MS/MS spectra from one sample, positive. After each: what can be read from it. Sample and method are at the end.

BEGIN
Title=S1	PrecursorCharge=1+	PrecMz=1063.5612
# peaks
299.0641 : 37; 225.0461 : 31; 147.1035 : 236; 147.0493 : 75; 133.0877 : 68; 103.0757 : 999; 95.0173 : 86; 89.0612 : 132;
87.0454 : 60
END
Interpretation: By mass alone: 89.0612 C4H9O2+, 87.0454 C4H7O2+. No confident formula. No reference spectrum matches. Eluted at 9.6 min.

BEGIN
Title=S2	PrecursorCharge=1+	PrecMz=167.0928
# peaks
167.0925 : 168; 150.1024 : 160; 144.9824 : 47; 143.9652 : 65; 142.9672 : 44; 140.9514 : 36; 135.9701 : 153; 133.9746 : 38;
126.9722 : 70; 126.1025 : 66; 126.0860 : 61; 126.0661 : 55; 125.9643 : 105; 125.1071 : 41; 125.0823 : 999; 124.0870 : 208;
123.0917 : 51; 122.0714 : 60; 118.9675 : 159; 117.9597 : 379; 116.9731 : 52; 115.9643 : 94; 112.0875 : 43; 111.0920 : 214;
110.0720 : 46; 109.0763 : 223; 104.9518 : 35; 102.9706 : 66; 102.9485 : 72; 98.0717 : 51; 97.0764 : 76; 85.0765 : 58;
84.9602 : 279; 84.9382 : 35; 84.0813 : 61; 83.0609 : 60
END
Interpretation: Precursor loses C2H2O to 125.0823, HNCO to 124.0870. Fragment formulas: 125.0823 C5H9N4+, 124.0870 C6H10N3+, 111.0920 C6H11N2+, 109.0763 C6H9N2+, 97.0764 C5H9N2+, 84.0813 C5H10N+. Best ion formula, uncertain: C7H11N4O+. Eluted at 10.9 min.

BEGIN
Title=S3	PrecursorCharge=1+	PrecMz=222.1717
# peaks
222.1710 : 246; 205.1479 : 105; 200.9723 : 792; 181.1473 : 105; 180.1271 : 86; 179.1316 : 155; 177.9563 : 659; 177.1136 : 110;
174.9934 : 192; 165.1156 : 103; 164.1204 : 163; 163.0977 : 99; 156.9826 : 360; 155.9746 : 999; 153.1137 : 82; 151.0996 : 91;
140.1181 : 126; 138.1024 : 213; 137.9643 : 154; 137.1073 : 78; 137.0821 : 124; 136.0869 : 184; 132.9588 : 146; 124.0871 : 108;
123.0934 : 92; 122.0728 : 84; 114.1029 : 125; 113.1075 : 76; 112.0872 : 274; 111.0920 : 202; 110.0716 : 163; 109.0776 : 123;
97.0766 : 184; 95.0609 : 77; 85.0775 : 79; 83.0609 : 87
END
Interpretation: Precursor loses C2H7N to 177.1136. Best ion formula, uncertain: C11H20N5+. This spectrum alone may not be enough to confirm it. Some main peaks are unassigned, so the spectrum may be mixed. Eluted at 9.3 min.

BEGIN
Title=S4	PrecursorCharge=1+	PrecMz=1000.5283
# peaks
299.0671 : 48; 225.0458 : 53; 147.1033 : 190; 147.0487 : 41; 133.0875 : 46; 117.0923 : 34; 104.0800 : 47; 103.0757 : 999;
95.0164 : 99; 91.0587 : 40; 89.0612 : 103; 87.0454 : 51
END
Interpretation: By mass alone: 89.0612 C4H9O2+, 87.0454 C4H7O2+. No confident formula. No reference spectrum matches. Eluted at 9.6 min.

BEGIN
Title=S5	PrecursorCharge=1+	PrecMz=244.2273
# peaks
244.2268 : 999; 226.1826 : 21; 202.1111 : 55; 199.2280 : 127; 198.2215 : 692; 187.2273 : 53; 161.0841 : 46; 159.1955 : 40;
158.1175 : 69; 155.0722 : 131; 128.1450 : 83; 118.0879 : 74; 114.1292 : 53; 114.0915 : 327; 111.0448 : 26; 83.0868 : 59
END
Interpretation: Precursor loses CH2O2 to 198.2215. Ranked ion formulas (unconfirmed): C14H30NO2+ 0.84. Top candidate: [M+H]+ of C14H29NO2. Assuming C14H30NO2+: fragments: 198.2215 C13H28N+, 158.1175 C8H16NO2+, 128.1450 C8H18N+, 118.0879 C5H12NO2+, 114.0915 C6H12NO+, 83.0868 C6H11+. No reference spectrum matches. Eluted at 8.6 min.

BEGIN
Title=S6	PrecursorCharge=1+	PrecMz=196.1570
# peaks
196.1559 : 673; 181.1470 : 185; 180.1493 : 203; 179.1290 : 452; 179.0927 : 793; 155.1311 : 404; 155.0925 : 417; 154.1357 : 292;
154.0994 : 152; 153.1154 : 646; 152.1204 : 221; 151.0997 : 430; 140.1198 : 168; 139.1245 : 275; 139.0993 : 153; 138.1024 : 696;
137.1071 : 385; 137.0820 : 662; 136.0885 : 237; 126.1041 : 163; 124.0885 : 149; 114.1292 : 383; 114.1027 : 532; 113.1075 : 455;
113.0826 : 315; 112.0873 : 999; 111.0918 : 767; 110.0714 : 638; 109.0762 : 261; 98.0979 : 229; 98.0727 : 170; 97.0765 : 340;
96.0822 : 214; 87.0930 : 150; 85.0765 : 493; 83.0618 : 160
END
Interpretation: Precursor loses C2H7N to 151.0997. Peaks explained: 112.0873 C5H10N3+, 111.0918 C6H11N2+. Best ion formula, uncertain: C9H18N5+. Eluted at 8.6 min.

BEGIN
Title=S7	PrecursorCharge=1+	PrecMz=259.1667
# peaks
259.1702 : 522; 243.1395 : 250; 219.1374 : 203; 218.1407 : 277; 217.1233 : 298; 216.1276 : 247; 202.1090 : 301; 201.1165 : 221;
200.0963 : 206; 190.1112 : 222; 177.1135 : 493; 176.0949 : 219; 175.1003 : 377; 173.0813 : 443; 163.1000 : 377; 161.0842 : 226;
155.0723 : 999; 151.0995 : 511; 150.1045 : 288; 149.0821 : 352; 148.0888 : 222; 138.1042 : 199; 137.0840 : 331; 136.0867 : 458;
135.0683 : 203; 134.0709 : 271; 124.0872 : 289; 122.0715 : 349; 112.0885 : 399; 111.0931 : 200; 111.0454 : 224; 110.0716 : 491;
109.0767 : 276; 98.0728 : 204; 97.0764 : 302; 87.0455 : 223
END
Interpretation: By mass alone: 111.0931 C6H11N2+, 111.0454 C6H7O2+, 109.0767 C6H9N2+, 97.0764 C5H9N2+, 87.0455 C4H7O2+. No confident formula. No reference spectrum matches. Eluted at 10.7 min.

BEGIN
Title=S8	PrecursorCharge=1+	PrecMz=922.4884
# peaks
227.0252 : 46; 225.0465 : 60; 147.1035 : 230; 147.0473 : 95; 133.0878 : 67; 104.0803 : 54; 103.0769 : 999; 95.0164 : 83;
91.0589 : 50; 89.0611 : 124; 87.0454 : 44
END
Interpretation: By mass alone: 103.0769 C5H11O2+, 89.0611 C4H9O2+. No confident formula. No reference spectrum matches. Eluted at 10.1 min.

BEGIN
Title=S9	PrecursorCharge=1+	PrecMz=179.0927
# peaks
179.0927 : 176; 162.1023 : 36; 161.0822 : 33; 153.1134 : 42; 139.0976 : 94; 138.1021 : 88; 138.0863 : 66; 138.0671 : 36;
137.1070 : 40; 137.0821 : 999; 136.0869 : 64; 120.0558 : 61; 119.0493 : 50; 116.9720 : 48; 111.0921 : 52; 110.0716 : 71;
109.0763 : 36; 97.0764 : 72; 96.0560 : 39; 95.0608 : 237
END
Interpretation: Precursor loses C2H2O to 137.0821. Peaks explained: 137.0821 C6H9N4+, 110.0716 C5H8N3+, 97.0764 C5H9N2+, 95.0608 C5H7N2+. Likely formula C8H10N4O ([M+H]+, ion C8H11N4O+). Eluted at 7.7 min.
Candidates for C8H10N4O [M+H]+, with the chance of each: CC(=O)Nc1c(C#N)c(C)nn1C (in silico) 11% | not listed 89%

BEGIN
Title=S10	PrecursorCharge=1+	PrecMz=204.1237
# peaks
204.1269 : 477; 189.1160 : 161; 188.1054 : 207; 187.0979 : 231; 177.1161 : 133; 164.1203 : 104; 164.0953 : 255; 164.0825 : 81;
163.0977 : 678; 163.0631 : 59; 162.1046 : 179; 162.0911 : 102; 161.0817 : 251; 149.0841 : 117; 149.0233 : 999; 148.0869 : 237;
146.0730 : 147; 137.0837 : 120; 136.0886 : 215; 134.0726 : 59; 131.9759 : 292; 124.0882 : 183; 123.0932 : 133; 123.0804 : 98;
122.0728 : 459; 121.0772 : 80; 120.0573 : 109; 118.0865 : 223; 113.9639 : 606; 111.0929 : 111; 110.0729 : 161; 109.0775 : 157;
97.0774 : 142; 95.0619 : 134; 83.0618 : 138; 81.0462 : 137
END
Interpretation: Precursor loses NH3 to 187.0979. Best ion formula, uncertain: C10H14N5+. Another ion of the same compound would help confirm this. Eluted at 8.2 min.

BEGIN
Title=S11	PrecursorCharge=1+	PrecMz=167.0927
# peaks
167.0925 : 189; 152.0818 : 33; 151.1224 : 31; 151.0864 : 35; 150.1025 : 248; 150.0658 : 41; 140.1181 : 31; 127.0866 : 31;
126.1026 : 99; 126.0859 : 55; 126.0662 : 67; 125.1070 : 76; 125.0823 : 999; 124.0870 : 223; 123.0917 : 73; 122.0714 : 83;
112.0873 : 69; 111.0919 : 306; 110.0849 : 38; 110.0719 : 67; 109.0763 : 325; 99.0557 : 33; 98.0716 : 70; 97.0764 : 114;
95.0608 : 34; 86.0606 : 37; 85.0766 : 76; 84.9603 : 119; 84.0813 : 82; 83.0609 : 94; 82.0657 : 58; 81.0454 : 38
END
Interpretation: Precursor loses C2H2O to 125.0823, HNCO to 124.0870. Assigned ions: 125.0823 C5H9N4+, 124.0870 C6H10N3+, 111.0919 C6H11N2+, 109.0763 C6H9N2+, 97.0764 C5H9N2+, 83.0609 C4H7N2+. Likely formula C7H10N4O ([M+H]+, ion C7H11N4O+). Eluted at 7.9 min.
Candidates for C7H10N4O [M+H]+, with the chance of each: CC(=O)Nc1nc(C)nc(C)n1 (in silico) 9% | CC(=O)Nc1nnc(C)c(C)n1 (in silico) 5% | N-(4-amino-2-methylpyrimidin-5-yl)acetamide, CC(=O)Nc1cnc(C)nc1N 4% | not listed 82%

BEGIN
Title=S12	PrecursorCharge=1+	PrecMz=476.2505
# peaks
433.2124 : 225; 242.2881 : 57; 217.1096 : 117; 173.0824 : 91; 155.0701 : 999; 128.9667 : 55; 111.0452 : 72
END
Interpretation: By mass alone: 111.0452 C6H7O2+. Ranked ion formulas (unconfirmed): C22H38NO10+ 0.48. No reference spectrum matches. Eluted at 7.8 min.

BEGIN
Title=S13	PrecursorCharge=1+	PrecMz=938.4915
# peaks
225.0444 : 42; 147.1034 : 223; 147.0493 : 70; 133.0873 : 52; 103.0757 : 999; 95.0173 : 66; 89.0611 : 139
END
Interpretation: By mass alone: 133.0873 C6H13O3+, 89.0611 C4H9O2+. No confident formula. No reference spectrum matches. Eluted at 9.6 min.

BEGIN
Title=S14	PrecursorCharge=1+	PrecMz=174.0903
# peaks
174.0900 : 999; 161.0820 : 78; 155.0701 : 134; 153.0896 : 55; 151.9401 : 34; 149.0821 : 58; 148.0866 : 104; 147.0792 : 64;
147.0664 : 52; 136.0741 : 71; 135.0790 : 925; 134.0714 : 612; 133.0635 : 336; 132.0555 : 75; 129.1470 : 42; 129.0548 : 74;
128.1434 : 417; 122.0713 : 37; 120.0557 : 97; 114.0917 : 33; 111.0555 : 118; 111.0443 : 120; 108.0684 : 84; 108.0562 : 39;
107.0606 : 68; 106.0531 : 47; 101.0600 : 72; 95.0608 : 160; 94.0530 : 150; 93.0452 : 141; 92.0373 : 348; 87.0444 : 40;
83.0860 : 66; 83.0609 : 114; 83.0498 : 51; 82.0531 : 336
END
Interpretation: By mass alone: 107.0606 C6H7N2+, 83.0860 C6H11+. No confident formula. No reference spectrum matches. Eluted at 8.7 min.

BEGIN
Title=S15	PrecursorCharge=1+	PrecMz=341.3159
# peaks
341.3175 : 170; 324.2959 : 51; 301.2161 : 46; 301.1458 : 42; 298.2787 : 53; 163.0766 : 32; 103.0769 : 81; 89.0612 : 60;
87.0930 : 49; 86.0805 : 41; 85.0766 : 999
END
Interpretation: Fragments: 103.0769 C5H11O2+, 87.0930 C4H11N2+, 85.0766 C4H9N2+. Best ion formula, uncertain: C20H41N2O2+. Eluted at 8.3 min.

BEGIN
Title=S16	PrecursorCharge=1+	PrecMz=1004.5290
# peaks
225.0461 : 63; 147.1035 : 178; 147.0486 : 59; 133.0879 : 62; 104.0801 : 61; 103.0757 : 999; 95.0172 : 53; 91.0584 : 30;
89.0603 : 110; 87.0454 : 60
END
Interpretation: By mass alone: 89.0603 C4H9O2+, 87.0454 C4H7O2+. No confident formula. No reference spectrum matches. Eluted at 10.1 min.

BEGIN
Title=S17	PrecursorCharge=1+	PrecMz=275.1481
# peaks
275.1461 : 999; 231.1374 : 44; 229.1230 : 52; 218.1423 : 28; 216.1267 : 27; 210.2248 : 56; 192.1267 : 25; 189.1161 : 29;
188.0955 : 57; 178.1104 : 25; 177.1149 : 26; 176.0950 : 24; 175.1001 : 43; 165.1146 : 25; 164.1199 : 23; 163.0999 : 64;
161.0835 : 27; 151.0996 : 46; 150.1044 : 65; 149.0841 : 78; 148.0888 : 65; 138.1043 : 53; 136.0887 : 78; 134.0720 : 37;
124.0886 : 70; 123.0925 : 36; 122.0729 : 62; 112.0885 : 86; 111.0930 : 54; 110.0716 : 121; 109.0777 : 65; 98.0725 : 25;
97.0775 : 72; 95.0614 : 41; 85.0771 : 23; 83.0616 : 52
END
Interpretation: By mass alone: 123.0925 C7H11N2+, 111.0930 C6H11N2+, 109.0777 C6H9N2+, 97.0775 C5H9N2+, 95.0614 C5H7N2+, 85.0771 C4H9N2+, 83.0616 C4H7N2+. No confident formula. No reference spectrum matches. Eluted at 10.4 min.

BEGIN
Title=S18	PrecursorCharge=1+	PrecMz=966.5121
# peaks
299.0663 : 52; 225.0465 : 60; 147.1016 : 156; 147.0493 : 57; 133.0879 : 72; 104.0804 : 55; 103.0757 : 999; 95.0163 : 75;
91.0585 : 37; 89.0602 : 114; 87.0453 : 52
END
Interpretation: By mass alone: 89.0602 C4H9O2+, 87.0453 C4H7O2+. No confident formula. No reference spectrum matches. Eluted at 10.1 min.

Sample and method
Sample origin: Homo sapiens
Mass spectrometer: Q Exactive
Preparation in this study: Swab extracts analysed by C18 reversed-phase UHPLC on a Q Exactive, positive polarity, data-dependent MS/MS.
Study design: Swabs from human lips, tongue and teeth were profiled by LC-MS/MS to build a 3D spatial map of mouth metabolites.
Method: C18 RP-UHPLC, Q Exactive, positive mode
Material: mouth swab
Data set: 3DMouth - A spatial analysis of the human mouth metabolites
Tags: Human, Swab, Mouth, Teeth
Accession: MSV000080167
